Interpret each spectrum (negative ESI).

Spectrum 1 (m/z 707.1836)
353.0866	100	C16H17O9-
191.0556	65	C7H11O6-
Annotation: The ion is C32H35O18-. Eluted at 1.5 min. Energy setting: 30.

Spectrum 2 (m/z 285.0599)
152.0118	23	C7H4O4-•
108.0210	100	C6H4O2-•
Annotation: Tentatively O=C(O)c1cc(OC2OCC(O)C(O)C2O)ccc1O or a related isomer (C12H14O8, [M-H]-). Likely class: Organooxygen compounds. This scan alone may not settle the call. Eluted at 1.6 min. Energy setting: 30.
Candidates for C12H14O8 [M-H]-, with the chance of each: 0.33 O=C(O)c1cc(OC2OCC(O)C(O)C2O)ccc1O | 0.03 2,3-dihydroxybenzoic acid, O=C(O)c1cccc(OC2OCC(O)C(O)C2O)c1O | 0.64 not listed

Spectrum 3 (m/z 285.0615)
152.0114	44	C7H4O4-•
108.0212	100	C6H4O2-•
Annotation: Likely formula C12H14O8 ([M-H]-, ion C12H13O8-). This scan alone may not settle the call. Eluted at 1.7 min. Energy setting: 30.
Candidates for C12H14O8 [M-H]-, with the chance of each: 0.44 O=C(O)c1cc(OC2OCC(O)C(O)C2O)ccc1O | 0.04 O=C(OC1OCC(O)C(O)C1O)c1cc(O)ccc1O | 0.03 2,3-dihydroxybenzoic acid, O=C(O)c1cccc(OC2OCC(O)C(O)C2O)c1O | 0.49 not listed

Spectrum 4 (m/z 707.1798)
353.0883	100	C16H17O9-
191.0544	77
179.0329	22
Annotation: The ion is C32H35O18-. This scan alone may not settle the call. Eluted at 1.5 min. Energy setting: 30.

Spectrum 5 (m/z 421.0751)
375.0689	100	C16H16NaO9- loss of CH2O2
201.0160	94	C9H6NaO4-
179.0351	29	C9H7O4-
Annotation: Tentative composition C17H18NaO11-. Another ion of the same compound would help confirm this. Eluted at 1.6 min. Energy setting: 30.

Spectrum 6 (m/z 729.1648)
700.0962	9
375.0684	100	C16H16NaO9-
Annotation: The ion is C32H34NaO18-. Another ion of the same compound would help confirm this. Eluted at 1.5 min. Energy setting: 30.

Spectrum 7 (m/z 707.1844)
353.0878	100	C16H17O9-
191.0557	58	C7H11O6-
179.0343	20	C9H7O4-
Annotation: The ion is C32H35O18-. Eluted at 1.7 min. Energy setting: 30.

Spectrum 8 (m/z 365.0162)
210.9906	51	C5H7O7S- loss of C7H6O4
153.0190	100	C7H5O4-
109.0288	35	C6H5O2-
Annotation: The ion is C12H13O11S-. This scan alone may not settle the call. Eluted at 1.7 min. Energy setting: 30.

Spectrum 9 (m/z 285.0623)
152.0102	80
108.0210	100	C6H4O2-•
Annotation: Tentatively O=C(O)c1cc(OC2OCC(O)C(O)C2O)ccc1O or a related isomer (C12H14O8, [M-H]-). Likely class: Organooxygen compounds. This scan alone may not settle the call. Eluted at 1.5 min. Energy setting: 30.
Candidates for C12H14O8 [M-H]-, with the chance of each: 0.36 O=C(O)c1cc(OC2OCC(O)C(O)C2O)ccc1O | 0.03 2,3-dihydroxybenzoic acid, O=C(O)c1cccc(OC2OCC(O)C(O)C2O)c1O | 0.61 not listed

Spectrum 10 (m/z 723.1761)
353.0870	100	C16H17O9-
191.0578	91
Annotation: Tentative composition C32H35O19-. Likely class: Organooxygen compounds. Eluted at 1.7 min. Energy setting: 30.

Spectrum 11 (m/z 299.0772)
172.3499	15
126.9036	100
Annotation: The ion is C13H15O8-. This scan alone may not settle the call. Some main peaks are unassigned, so the spectrum may be mixed. Eluted at 1.5 min. Energy setting: 30.

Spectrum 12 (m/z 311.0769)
173.0462	100	C7H9O5- loss of C7H6O3
137.0239	79	C7H5O3- loss of C7H10O5
Annotation: The ion is C14H15O8-. Likely class: Organooxygen compounds. Eluted at 1.8 min. Energy setting: 30.

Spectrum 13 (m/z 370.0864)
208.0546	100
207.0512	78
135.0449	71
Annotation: Likely formula C16H18O10 ([M-H]-, ion C16H17O10-). The selected precursor is its M+1 isotope peak. Eluted at 1.7 min. Energy setting: 30.

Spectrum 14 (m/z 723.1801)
353.0861	100	C16H17O9-
191.0550	47	C7H11O6-
Annotation: Tentative composition C32H35O19-. Likely class: Organooxygen compounds. Eluted at 1.7 min. Energy setting: 30.

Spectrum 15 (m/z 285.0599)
277.3397	9
152.0117	29	C7H4O4-•
108.0209	100	C6H4O2-•
Annotation: Tentatively O=C(O)c1cc(OC2OCC(O)C(O)C2O)ccc1O or a related isomer (C12H14O8, [M-H]-). Likely class: Organooxygen compounds. This scan alone may not settle the call. Eluted at 1.8 min. Energy setting: 30.
Candidates for C12H14O8 [M-H]-, with the chance of each: 0.36 O=C(O)c1cc(OC2OCC(O)C(O)C2O)ccc1O | 0.03 2,3-dihydroxybenzoic acid, O=C(O)c1cccc(OC2OCC(O)C(O)C2O)c1O | 0.61 not listed

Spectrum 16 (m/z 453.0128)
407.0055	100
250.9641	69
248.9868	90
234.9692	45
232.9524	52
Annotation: Likely inorganic or metal-containing ion. Eluted at 1.8 min. Energy setting: 30.

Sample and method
Organism or sample type: Ipomoea batatas
Instrument: Shimadzu LCMS-9030
Preparation in this study: Leaves ground in liquid nitrogen, extracted with 80% ice-cold methanol, sonicated, centrifuged, filtered (0.22 µm). Reversed-phase C18 UHPLC, Shimadzu LCMS-9030 qTOF, negative mode.
Method: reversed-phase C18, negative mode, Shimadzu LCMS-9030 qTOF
Strain: Atacama
Extract: 80% methanol
Material: leaves
Study: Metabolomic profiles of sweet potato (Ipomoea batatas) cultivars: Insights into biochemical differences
